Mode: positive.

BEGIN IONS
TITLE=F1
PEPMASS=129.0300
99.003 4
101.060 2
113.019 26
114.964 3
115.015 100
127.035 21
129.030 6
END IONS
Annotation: Ranked ion formulas (unconfirmed): C4H5N2O3+, score 0.22.

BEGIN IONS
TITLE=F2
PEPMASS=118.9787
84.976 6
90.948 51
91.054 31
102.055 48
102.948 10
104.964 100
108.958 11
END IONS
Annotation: Precursor loses C2H4 to 90.948.

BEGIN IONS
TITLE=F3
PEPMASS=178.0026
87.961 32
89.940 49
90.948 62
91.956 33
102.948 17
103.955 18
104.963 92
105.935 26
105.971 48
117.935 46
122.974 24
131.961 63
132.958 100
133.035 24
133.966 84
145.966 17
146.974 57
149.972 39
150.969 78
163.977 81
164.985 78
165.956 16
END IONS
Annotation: Reads as inorganic or metal-containing ion. (p = 0.65).
